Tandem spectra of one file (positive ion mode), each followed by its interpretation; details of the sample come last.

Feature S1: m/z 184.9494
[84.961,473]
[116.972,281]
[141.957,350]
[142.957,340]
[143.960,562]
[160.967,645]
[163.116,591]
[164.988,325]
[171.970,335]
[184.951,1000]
Reads as inorganic or metal-containing ion. It comes off at 485 s.

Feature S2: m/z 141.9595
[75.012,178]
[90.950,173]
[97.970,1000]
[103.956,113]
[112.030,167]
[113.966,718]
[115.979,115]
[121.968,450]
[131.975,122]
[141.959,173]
Ion formula probably C4NO3S+. It comes off at 485 s.
Peak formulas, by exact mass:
- m/z 97.970 C3NOS+ (CO2 lost)
- m/z 113.966 C3NO2S+ (CO lost)
- m/z 141.959 C4NO3S+ precursor

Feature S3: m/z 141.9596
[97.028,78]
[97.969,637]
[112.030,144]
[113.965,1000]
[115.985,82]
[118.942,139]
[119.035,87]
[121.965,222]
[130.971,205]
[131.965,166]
Precursor loses CO to 113.965, CO2 to 97.969. Formula: undetermined. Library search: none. It comes off at 487 s.

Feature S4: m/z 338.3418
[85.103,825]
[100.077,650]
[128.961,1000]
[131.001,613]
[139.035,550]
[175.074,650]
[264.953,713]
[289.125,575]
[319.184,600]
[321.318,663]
Ion formula probably C22H44NO+. Some main peaks are unassigned, so the spectrum may be mixed. It comes off at 488 s.

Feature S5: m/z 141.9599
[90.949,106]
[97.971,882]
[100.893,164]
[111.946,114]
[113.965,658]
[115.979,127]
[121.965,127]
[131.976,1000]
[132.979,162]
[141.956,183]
Reads as inorganic or metal-containing ion. It comes off at 489 s.

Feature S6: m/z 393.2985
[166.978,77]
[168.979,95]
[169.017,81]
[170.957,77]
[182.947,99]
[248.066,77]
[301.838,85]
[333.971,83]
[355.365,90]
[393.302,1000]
Ion formula probably C22H42NaO4+. Another ion of the same compound would help confirm this. It comes off at 489 s.

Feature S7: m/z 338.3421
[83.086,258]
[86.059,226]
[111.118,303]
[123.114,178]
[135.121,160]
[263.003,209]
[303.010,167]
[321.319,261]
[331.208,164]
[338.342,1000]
Composition C22H44NO+; not identified further. Some main peaks are unassigned, so the spectrum may be mixed. It comes off at 489 s.

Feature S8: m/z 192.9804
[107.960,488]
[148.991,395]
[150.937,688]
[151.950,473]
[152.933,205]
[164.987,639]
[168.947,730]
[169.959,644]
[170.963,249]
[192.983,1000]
Reads as inorganic or metal-containing ion. It comes off at 490 s.

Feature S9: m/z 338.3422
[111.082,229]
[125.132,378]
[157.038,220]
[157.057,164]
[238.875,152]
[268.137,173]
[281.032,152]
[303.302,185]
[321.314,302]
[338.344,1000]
Ion formula probably C22H44NO+. This scan alone may not settle the call. Some main peaks are unassigned, so the spectrum may be mixed. It comes off at 490 s.

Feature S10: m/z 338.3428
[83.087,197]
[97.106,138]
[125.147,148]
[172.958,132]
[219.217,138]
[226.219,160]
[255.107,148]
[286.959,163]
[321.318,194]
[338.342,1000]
Ion formula probably C22H44NO+. Some main peaks are unassigned, so the spectrum may be mixed. It comes off at 491 s.

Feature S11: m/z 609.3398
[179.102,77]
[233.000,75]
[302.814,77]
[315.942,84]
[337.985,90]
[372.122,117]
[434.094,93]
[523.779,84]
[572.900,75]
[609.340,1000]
Ion formula probably C34H50NaO8+. Another ion of the same compound would help confirm this. It comes off at 492 s.

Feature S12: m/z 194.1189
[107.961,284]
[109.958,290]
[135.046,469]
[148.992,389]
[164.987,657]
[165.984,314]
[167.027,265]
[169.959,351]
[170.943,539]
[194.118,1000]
Ion formula probably C11H16NO2+. This scan alone may not settle the call. Some main peaks are unassigned, so the spectrum may be mixed. It comes off at 492 s.

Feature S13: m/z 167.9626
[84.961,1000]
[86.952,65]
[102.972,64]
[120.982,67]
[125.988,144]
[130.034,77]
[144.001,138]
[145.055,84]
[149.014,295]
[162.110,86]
Likely calcium adduct ion: CaC4H3N3Cl+. It comes off at 493 s.

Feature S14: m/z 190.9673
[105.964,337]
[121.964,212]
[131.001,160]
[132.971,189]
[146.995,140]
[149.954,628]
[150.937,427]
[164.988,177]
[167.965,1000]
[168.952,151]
Reads as inorganic or metal-containing ion. It comes off at 493 s.

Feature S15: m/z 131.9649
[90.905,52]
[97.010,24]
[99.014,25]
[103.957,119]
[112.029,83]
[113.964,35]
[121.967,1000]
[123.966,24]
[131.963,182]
Reads as inorganic or metal-containing ion. It comes off at 493 s.

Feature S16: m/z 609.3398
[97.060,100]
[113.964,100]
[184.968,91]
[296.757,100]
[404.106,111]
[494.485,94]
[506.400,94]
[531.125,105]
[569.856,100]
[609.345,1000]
Ion formula probably C34H50NaO8+. Another ion of the same compound would help confirm this. It comes off at 494 s.

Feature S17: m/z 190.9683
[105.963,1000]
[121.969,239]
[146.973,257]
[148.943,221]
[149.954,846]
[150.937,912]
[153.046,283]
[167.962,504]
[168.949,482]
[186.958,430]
Reads as inorganic or metal-containing ion. It comes off at 494 s.

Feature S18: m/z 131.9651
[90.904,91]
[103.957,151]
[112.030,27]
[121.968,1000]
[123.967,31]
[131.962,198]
Reads as inorganic or metal-containing ion. It comes off at 495 s.

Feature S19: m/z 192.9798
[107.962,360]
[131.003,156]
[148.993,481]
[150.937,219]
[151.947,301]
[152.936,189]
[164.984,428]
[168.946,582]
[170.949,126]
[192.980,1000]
Reads as inorganic or metal-containing ion. It comes off at 496 s.

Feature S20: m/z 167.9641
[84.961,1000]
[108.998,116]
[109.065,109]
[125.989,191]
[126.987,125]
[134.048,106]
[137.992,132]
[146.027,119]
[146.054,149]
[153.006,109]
Reads as inorganic or metal-containing ion. This scan alone may not settle the call. It comes off at 496 s.

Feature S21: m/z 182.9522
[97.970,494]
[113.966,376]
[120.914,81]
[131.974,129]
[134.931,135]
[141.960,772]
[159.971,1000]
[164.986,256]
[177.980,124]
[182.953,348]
Reads as inorganic or metal-containing ion. It comes off at 496 s.

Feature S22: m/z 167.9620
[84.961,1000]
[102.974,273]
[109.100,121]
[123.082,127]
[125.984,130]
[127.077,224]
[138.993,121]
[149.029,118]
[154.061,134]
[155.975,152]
Formula: undetermined. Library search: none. It comes off at 498 s.

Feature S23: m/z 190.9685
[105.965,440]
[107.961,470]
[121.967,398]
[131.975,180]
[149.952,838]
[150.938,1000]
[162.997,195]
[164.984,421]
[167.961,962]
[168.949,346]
Reads as inorganic or metal-containing ion. It comes off at 498 s.

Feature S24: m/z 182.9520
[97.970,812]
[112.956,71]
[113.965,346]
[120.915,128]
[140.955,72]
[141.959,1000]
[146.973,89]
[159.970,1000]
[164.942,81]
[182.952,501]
Reads as inorganic or metal-containing ion. It comes off at 498 s.

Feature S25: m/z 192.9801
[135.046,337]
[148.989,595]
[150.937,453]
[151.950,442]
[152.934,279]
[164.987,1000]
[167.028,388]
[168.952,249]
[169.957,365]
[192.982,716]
Reads as inorganic or metal-containing ion. It comes off at 499 s.

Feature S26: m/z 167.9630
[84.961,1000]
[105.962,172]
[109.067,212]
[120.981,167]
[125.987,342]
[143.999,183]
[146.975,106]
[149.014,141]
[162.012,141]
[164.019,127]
Reads as inorganic or metal-containing ion. This scan alone may not settle the call. It comes off at 499 s.

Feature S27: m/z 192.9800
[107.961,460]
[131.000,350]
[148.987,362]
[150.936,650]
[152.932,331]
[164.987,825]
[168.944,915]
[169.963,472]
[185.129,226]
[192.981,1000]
Reads as inorganic or metal-containing ion. It comes off at 500 s.

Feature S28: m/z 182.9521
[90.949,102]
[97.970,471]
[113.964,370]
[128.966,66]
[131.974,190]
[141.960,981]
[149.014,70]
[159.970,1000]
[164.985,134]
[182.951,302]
Reads as inorganic or metal-containing ion. It comes off at 500 s.

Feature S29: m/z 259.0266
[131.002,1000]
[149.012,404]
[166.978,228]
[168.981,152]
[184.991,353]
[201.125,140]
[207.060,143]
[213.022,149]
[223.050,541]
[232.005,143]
Precursor loses CH2O2 to 213.022. Formula: undetermined. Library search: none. It comes off at 501 s.

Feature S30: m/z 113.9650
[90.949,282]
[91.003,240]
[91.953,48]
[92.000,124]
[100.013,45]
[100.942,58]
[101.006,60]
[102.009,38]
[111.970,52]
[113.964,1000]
Formula: undetermined. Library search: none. It comes off at 501 s.

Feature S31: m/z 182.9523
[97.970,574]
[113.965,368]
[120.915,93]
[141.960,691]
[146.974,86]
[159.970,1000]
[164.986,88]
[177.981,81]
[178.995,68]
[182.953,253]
Reads as inorganic or metal-containing ion. It comes off at 502 s.

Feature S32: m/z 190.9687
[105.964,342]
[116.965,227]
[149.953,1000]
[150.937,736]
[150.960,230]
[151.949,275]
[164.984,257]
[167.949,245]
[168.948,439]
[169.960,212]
Reads as inorganic or metal-containing ion. It comes off at 503 s.

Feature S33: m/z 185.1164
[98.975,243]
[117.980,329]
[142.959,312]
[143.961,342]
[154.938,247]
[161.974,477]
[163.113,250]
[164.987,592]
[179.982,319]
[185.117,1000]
Ion formula probably C10H17O3+. This spectrum alone may not be enough to confirm it. Some main peaks are unassigned, so the spectrum may be mixed. It comes off at 503 s.

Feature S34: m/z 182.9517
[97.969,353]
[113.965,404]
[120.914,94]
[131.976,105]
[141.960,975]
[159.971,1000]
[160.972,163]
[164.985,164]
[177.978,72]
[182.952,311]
Reads as inorganic or metal-containing ion. It comes off at 504 s.

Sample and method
Instrument: maXis 4G
Run type: blank
Title: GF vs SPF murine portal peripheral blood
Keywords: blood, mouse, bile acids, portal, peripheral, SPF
